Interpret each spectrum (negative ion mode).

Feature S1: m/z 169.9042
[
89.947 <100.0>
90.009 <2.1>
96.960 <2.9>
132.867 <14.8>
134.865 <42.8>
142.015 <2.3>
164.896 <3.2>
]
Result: Likely inorganic or metal-containing ion. Elutes at 780 s. Collision energy 30.

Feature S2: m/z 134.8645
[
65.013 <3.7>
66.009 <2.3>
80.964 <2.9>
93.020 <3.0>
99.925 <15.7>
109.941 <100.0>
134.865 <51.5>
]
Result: Likely inorganic or metal-containing ion. The spectrum may be mixed. Elutes at 781 s. Collision energy 30.

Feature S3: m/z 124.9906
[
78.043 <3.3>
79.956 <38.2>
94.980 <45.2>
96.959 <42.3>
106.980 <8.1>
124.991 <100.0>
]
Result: Likely inorganic or metal-containing ion. Elutes at 781 s. Collision energy 30.

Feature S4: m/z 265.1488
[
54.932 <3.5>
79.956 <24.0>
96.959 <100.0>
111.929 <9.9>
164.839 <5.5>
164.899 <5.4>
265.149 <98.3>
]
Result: Candidate ion formulas, none certain: C12H25O4S- (61% of fragment height). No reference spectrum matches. Elutes at 781 s. Collision energy 30.

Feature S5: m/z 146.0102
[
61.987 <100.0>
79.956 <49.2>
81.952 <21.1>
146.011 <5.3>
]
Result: Likely inorganic or metal-containing ion. Elutes at 781 s. Collision energy 30.

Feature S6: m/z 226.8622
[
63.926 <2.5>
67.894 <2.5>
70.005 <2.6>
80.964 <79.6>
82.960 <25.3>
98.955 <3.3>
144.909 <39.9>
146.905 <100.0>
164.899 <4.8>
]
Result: Likely inorganic or metal-containing ion. Elutes at 782 s. Collision energy 30.

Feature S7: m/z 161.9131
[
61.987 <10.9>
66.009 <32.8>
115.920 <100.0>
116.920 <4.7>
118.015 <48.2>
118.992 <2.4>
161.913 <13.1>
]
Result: Likely inorganic or metal-containing ion. Elutes at 782 s. Collision energy 30.

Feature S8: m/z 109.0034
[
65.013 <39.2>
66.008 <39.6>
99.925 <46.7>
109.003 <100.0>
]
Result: Likely inorganic or metal-containing ion. This scan alone may not settle the call. Elutes at 782 s. Collision energy 30.

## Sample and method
Species: Homo sapiens
Mass spectrometer: Thermo Q Exactive Orbitrap
Preparation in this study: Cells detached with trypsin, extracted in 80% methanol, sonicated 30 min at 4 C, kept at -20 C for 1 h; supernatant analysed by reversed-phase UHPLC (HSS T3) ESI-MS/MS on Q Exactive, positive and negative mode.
Sample metadata: material: cultured cells; time: 24 h; treatment: normoxia (control); strain: T24 bladder cancer cell line; method: negative mode, reversed phase
Study: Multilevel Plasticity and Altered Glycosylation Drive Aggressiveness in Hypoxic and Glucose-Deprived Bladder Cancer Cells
